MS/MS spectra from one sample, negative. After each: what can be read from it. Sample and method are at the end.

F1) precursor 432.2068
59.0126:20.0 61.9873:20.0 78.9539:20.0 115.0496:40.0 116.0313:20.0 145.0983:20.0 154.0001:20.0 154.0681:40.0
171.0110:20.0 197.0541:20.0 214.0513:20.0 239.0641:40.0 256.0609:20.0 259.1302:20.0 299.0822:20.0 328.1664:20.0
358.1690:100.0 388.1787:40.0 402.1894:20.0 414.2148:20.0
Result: By mass alone: 115.0496 C4H7N2O2-, 59.0126 C2H3O2-. Retention 6.8 min.

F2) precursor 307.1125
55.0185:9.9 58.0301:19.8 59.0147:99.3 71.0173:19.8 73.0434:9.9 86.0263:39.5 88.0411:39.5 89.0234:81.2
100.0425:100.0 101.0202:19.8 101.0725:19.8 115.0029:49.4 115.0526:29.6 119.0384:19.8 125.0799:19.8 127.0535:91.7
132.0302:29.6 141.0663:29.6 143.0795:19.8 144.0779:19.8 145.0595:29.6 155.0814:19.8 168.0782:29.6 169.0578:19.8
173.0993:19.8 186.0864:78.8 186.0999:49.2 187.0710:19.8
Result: Ion C11H19N2O8-, likely [M-H]- of C11H20N2O8; structure open. A better scan would help confirm this. Retention 6.9 min.
Peaks: m/z 55.0185 C3H3O-; m/z 58.0301 C2H4NO-; m/z 59.0147 C2H3O2-; m/z 88.0411 C3H6NO2-; m/z 89.0234 C3H5O3-; m/z 101.0725 C4H9N2O-; m/z 115.0029 C4H3O4-; m/z 127.0535 C10H7-; m/z 132.0302 C4H6NO4-; m/z 141.0663 C6H9N2O2-; m/z 155.0814 C7H11N2O2-; m/z 187.0710 C7H11N2O4-
Structure candidates, most likely first: Tn Antigen, CC(=O)NC1C(OCC(N)C(=O)O)OC(CO)C(O)C1O as [M-H]-: 0.16; CC(=O)NC1C(O)OC(CO)C(NC(C)=O)C1O as [M+HCOO]-: 0.06; not listed: 0.78

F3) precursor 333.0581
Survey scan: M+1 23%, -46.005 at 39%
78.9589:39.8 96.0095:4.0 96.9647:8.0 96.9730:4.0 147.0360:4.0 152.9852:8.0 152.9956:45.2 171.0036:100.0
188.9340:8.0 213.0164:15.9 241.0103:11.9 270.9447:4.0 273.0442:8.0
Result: Composition C9H18O11P-; not identified further. Retention 6.8 min.
Peaks: m/z 78.9589 O3P-; m/z 152.9956 C3H6O5P-; m/z 213.0164 C5H10O7P-; m/z 241.0103 C6H10O8P- (loss of C3H8O3)

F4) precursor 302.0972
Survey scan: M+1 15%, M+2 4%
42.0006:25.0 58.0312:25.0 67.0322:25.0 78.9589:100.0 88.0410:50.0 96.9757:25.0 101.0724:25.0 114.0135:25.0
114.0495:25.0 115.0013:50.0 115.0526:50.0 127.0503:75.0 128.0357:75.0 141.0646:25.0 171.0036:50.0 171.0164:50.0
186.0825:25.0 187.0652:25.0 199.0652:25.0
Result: Composition C11H16N3O7-; not identified further. A better scan would help confirm this. Retention 6.9 min.

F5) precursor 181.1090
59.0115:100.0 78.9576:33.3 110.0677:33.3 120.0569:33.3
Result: Ion C8H13N4O-, likely [M-H]- of C8H14N4O; structure open. A better scan would help confirm this. The spectrum may be mixed. Retention 6.9 min.
Peaks: m/z 120.0569 C6H6N3- (loss of C2H7NO)
Structure candidates for C8H14N4O [M-H]-, most likely first: Carcinine, NCCC(=O)NCCc1c[nH]cn1: 0.35; not listed: 0.65

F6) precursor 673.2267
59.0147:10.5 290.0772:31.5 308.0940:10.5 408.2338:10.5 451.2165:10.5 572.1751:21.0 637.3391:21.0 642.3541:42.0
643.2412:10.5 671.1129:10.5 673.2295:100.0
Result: Tentative composition C25H41N2O19-. A better scan would help confirm this. The spectrum may be mixed. Retention 6.9 min.

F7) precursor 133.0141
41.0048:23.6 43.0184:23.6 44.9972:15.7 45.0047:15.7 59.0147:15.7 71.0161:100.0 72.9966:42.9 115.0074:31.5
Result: Composition C4H5O5-; not identified further. A better scan would help confirm this. Much of the strong signal is not assigned to this ion. Retention 6.9 min.

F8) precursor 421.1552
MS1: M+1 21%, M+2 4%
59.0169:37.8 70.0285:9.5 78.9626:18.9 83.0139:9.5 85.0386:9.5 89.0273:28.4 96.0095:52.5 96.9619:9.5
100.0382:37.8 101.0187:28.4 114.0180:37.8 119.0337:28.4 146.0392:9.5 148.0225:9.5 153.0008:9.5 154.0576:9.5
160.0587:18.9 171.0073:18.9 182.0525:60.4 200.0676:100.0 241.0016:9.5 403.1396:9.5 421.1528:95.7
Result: By mass alone: 114.0180 C4H4NO3-, 96.0095 C4H2NO2-, 83.0139 C4H3O2-, 70.0285 C3H4NO-. Retention 6.8 min.

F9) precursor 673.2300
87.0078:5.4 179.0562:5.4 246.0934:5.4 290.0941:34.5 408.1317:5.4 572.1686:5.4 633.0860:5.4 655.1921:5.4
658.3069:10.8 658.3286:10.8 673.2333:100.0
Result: Ion C25H41N2O19-, likely [M-H]- of C25H42N2O19; structure open. A better scan would help confirm this. Retention 6.8 min.
Peaks: m/z 87.0078 C3H3O3-; m/z 179.0562 C6H11O6-; m/z 246.0934 C17H12NO-; m/z 408.1317 C12H26NO14-; m/z 673.2333 C25H41N2O19- precursor
Structure candidates for C25H42N2O19 [M-H]-, most likely first: Adgggg, CC(=O)NC1C(O)CC(OC2C(O)C(CO)OC(OC3C(O)C(CO)OC(O)C3NC(C)=O)C2O)(C(=O)O)OC1C(O)C(O)CO: 0.23; 3'-SLN, CC(=O)NC1C(O)OC(CO)C(OC2OC(CO)C(O)C(OC3(C(=O)O)CC(O)C(NC(C)=O)C(C(O)C(O)CO)O3)C2O)C1O: 0.04; beta-Galp-(1->3)-[beta-Neup5Ac-(2->6)]-GalpNAc, CC(=O)NC1C(O)CC(OCC2OC(O)C(NC(C)=O)C(OC3OC(CO)C(O)C(O)C3O)C2O)(C(=O)O)OC1C(O)C(O)CO: 0.04; not listed: 0.69

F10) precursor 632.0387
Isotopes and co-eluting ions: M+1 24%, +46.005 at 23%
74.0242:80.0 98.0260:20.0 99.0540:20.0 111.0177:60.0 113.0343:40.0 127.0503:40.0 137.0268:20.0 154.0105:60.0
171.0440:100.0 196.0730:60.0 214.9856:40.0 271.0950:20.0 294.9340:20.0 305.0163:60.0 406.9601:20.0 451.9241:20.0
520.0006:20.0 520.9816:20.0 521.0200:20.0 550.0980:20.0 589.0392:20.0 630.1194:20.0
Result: By mass alone: 113.0343 C4H5N2O2-, 74.0242 C2H4NO2-. Commonly read as 74.0242 (glycinate), though other structures fit. Retention 6.9 min.

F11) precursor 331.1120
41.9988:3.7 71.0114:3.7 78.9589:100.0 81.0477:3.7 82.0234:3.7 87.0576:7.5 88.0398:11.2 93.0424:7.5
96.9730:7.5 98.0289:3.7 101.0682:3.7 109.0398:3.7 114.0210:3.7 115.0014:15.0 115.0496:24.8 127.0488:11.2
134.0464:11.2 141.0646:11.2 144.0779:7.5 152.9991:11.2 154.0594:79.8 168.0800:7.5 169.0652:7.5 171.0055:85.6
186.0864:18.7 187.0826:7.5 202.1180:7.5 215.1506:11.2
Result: By mass alone: 115.0496 C4H7N2O2-, 88.0398 C3H6NO2-. The spectrum may be mixed. Retention 6.8 min.

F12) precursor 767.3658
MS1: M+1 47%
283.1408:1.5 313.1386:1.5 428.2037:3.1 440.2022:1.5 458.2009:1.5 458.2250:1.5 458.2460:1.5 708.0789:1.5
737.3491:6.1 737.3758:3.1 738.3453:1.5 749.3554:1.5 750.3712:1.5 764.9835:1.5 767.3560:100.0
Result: Neutral losses: H2O to 749.3554, CH2O to 737.3491. Retention 6.8 min.

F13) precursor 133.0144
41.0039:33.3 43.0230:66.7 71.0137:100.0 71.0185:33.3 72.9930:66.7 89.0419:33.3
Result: Composition C4H5O5-; not identified further. A better scan would help confirm this. The spectrum may be mixed. Retention 6.8 min.
Peaks: m/z 41.0039 C2HO- (loss of C2H4O4); m/z 71.0137 C3H3O2- (loss of CH2O3); m/z 72.9930 C2HO3- (loss of C2H4O2)

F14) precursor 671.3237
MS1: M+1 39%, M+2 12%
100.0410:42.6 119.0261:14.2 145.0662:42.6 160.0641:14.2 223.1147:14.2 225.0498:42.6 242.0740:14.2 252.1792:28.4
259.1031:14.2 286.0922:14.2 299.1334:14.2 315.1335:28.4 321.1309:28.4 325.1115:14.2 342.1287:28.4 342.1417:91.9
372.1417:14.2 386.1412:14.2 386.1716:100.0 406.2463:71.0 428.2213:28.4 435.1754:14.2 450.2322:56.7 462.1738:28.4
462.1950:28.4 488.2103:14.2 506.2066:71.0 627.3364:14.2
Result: Neutral losses: CO2 to 627.3364. By mass alone: 100.0410 C4H6NO2-. Retention 6.9 min.

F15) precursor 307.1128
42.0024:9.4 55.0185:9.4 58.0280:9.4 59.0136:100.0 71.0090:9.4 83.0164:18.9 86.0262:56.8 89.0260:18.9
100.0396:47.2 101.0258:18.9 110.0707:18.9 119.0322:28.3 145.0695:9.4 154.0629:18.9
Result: Ion C11H19N2O8-, likely [M-H]- of C11H20N2O8; structure open. A better scan would help confirm this. Retention 6.9 min.
Peaks: m/z 55.0185 C3H3O-; m/z 59.0136 C2H3O2-; m/z 100.0396 C4H6NO2-
Structure candidates, most likely first: Tn Antigen, CC(=O)NC1C(OCC(N)C(=O)O)OC(CO)C(O)C1O as [M-H]-: 0.16; CC(=O)NC1C(O)OC(CO)C(NC(C)=O)C1O as [M+HCOO]-: 0.06; not listed: 0.78

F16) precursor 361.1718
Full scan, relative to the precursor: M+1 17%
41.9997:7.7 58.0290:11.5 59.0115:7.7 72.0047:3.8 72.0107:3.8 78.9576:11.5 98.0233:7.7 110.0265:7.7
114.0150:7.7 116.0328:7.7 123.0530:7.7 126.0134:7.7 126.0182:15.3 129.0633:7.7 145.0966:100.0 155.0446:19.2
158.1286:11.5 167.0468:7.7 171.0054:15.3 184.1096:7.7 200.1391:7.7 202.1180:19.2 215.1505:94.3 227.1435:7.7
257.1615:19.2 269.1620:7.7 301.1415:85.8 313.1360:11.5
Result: Ion C14H25N4O7-, likely [M-H]- of C14H26N4O7; structure open. A better scan would help confirm this. Retention 6.9 min.
Peaks: m/z 41.9997 CNO-; m/z 58.0290 C2H4NO-; m/z 126.0182 C5H4NO3-; m/z 145.0966 C6H13N2O2-; m/z 155.0446 C6H7N2O3-; m/z 158.1286 C7H16N3O-; m/z 167.0468 C7H7N2O3-; m/z 171.0054 C5H3N2O5-; m/z 200.1391 C9H18N3O2-; m/z 202.1180 C8H16N3O3-; m/z 215.1505 C9H19N4O2-; m/z 257.1615 C11H21N4O3-; m/z 301.1415 C13H21N2O6- (loss of CH4N2O)

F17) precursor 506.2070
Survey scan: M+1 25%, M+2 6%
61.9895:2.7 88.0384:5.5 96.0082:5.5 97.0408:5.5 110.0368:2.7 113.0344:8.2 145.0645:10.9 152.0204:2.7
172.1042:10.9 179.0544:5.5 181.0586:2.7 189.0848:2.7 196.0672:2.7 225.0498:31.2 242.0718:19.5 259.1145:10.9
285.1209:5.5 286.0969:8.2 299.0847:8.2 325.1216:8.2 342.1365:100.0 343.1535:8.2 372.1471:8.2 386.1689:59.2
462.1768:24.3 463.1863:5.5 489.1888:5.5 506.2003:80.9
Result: By mass alone: 113.0344 C4H5N2O2-, 97.0408 C4H5N2O-. Retention 6.8 min.

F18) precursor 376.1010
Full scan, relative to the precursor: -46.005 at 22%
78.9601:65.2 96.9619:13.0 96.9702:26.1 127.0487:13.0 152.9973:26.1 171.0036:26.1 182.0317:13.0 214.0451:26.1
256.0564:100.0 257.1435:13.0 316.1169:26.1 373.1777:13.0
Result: Tentative composition C11H23NO11P-. A better scan would help confirm this. Retention 6.8 min.
Peaks: m/z 78.9601 O3P-; m/z 96.9702 H2O4P-; m/z 256.0564 C7H15NO7P-

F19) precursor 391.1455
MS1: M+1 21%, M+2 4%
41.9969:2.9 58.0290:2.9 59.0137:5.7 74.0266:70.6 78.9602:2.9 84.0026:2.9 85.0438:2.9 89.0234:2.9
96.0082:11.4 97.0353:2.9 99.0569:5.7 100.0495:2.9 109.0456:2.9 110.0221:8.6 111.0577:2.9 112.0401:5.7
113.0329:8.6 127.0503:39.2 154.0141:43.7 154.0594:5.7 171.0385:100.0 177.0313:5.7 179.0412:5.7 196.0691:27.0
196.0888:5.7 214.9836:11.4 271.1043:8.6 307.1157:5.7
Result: By mass alone: 154.0141 C6H4NO4-, 112.0401 C5H6NO2-, 99.0569 C4H7N2O-, 59.0137 C2H3O2-. Retention 6.9 min.

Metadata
Sample origin: Homo sapiens
MS platform: ABI Sciex 6600 TripleTOF
This injection: genotype: circLARP2 knockout; strain: PLC/PRF/5 (PLC) hepatocellular carcinoma cell line; material: Cultured cells; chromatography: HILIC; ACQUITY UPLC BEH Amide (100 x 2.1mm,1.7um)
Project: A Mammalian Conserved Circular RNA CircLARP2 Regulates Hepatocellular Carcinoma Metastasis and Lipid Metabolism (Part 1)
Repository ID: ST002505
